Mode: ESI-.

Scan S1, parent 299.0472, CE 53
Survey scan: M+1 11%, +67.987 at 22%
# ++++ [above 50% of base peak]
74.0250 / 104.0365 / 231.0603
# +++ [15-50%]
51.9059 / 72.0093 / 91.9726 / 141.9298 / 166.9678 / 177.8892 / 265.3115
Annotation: No annotation. tR 12.2 min.

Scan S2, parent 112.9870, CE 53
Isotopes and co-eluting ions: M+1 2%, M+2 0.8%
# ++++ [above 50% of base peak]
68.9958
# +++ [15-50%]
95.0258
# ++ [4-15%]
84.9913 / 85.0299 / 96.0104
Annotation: Not annotated. tR 12.3 min.

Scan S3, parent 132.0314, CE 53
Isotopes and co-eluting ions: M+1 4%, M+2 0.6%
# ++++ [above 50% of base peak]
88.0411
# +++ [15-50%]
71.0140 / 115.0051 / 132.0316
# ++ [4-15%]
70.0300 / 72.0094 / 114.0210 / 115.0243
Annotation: Losses from the precursor: NH3 to 115.0051, CO2 to 88.0411. tR 12.3 min.

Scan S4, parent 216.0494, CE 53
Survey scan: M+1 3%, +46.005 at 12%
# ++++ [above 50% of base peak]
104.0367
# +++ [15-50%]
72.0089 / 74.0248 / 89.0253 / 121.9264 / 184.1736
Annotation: Unknown. tR 12.3 min.

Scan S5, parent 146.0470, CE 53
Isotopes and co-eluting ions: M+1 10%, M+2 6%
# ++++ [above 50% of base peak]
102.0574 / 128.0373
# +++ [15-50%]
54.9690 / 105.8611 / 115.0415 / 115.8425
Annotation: Losses from the precursor: H2O to 128.0373, CO2 to 102.0574. tR 12.3 min.

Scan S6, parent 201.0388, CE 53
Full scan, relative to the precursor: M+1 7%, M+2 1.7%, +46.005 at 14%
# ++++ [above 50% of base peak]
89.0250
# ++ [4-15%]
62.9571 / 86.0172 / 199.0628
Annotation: Ion formula probably C7H6N4NaO2-. This ion alone may not settle the call. Estimated probability 0.75. tR 12.4 min.

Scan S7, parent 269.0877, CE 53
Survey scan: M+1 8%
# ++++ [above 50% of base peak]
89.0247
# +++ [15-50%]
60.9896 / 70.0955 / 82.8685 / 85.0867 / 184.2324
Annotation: Losses from the precursor: C6H12O6 to 89.0247. Ion formula probably C9H17O9-. This scan alone may not settle the call. Some main peaks are unassigned, so the spectrum may be mixed. tR 12.4 min.

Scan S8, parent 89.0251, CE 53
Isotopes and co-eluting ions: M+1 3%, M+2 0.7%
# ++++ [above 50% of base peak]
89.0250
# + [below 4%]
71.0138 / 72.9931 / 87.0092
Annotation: Losses from the precursor: H2O to 71.0138. Likely formula C3H6O3 ([M-H]-, ion C3H5O3-). Estimated probability 0.84. tR 12.4 min.
Chance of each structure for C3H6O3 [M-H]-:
- Lactic acid, CC(O)C(=O)O: 0.17
- 1,1-dihydroxypropan-2-one, CC(=O)C(O)O: 0.08
- Dihydroxyacetone, O=C(CO)CO: 0.06
- prop-2-ene-1,1,2-triol, C=C(O)C(O)O: 0.05
- 3,3-dihydroxypropanal, O=CCC(O)O: 0.04
- something else: 0.60

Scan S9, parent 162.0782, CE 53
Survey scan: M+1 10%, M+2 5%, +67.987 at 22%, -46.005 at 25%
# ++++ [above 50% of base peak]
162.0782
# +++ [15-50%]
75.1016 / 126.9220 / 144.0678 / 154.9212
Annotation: Ion formula probably C7H8N5-. tR 12.5 min.

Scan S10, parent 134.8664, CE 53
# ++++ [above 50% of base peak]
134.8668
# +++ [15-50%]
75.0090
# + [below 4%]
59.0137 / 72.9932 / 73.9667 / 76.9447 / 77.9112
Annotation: No annotation. The spectrum may be mixed. tR 12.5 min.

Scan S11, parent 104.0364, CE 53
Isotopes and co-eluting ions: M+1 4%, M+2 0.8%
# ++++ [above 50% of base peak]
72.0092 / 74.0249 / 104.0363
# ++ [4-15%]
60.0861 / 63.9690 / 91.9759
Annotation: Unassigned. tR 12.5 min.

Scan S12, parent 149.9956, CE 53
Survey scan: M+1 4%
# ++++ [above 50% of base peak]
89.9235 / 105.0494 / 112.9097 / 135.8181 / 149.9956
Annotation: Likely inorganic or metal-containing ion. Estimated probability 0.65. tR 12.5 min.

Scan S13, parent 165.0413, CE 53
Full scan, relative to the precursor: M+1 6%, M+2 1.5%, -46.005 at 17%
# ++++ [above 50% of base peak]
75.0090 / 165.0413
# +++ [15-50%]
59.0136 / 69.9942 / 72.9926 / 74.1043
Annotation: No annotation. tR 12.5 min.

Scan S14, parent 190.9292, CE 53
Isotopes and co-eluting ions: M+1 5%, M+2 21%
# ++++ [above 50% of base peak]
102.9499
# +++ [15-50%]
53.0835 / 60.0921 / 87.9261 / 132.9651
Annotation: Likely inorganic or metal-containing ion. Estimated probability 0.65. tR 12.5 min.

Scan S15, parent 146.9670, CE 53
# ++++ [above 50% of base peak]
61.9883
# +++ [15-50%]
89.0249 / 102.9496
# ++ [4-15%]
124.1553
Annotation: Likely inorganic or metal-containing ion. This scan alone may not settle the call. Estimated probability 0.76. The spectrum may be mixed. tR 12.6 min.

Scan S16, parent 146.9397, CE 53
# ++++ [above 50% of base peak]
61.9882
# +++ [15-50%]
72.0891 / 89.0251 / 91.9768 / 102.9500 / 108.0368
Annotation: Not annotated. The spectrum may be mixed. tR 12.6 min.

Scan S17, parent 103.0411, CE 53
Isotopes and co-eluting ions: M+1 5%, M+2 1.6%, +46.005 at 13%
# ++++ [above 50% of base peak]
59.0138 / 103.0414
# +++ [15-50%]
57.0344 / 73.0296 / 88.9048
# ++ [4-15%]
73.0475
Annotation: Unknown. tR 12.6 min.

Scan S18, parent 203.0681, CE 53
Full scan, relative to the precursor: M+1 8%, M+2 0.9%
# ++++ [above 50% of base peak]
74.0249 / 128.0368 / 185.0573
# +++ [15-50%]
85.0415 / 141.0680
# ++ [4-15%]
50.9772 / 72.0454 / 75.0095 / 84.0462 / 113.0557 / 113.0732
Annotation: Losses from the precursor: H2O to 185.0573, C2H5NO2 to 128.0368, C5H7NO3 to 74.0249. tR 12.6 min.

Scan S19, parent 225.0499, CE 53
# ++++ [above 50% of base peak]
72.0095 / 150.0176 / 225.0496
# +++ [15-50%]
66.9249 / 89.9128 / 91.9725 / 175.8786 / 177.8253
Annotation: Losses from the precursor: C2H5NO2 to 150.0176. Ion formula probably C7H10N2NaO5-. This ion alone may not settle the call. The spectrum may be mixed. tR 12.6 min.

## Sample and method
Organism or sample type: Rattus norvegicus
MS platform: Thermo Q Exactive Orbitrap
Treatment: vehicle (saline)
Time: 3 weeks treatment
Health: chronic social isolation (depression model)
Material: serum
Sample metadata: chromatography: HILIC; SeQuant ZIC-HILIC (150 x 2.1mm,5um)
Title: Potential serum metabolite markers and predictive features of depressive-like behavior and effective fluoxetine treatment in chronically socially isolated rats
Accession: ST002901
